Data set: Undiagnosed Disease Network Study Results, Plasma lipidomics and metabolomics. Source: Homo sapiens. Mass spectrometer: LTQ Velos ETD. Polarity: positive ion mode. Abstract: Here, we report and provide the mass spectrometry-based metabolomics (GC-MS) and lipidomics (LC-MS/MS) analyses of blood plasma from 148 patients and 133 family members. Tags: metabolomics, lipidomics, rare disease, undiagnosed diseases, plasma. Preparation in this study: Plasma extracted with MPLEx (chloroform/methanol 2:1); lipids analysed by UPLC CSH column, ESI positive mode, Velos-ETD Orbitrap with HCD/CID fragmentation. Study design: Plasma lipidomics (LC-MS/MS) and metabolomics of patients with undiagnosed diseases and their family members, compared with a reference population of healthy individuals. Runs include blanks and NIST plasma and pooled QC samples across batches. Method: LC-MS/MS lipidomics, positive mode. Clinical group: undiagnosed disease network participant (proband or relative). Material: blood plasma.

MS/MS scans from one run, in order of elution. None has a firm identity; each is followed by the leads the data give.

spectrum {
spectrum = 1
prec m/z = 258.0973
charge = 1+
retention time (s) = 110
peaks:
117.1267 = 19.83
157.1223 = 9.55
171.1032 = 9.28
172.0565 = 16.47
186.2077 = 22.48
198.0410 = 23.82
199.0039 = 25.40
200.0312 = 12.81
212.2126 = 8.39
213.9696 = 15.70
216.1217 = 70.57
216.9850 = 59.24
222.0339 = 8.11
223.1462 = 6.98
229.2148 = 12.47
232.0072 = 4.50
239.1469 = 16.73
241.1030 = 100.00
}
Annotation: No formula scored well. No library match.

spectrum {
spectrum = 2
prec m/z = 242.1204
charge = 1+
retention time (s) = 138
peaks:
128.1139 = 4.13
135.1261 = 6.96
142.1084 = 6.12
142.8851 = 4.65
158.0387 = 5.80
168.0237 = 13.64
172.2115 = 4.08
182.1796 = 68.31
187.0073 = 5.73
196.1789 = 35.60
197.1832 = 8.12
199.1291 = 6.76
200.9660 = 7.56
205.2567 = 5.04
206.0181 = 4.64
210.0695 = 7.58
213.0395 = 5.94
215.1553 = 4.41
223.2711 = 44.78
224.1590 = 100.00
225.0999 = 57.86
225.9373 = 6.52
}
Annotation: Best ion formula, uncertain: C12H20NO2S+. Much of the strong signal is not assigned to this ion.

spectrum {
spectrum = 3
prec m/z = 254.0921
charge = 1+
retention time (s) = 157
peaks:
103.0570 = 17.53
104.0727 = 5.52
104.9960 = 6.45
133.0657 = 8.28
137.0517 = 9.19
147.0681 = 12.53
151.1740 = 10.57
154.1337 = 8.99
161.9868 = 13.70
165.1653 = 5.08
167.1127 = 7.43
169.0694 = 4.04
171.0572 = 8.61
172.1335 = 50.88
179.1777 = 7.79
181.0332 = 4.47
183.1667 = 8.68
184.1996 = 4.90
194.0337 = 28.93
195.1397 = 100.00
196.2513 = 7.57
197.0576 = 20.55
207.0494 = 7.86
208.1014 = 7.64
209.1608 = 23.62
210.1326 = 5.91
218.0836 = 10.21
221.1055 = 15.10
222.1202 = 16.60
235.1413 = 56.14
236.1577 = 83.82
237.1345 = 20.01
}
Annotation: No formula scored well. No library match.
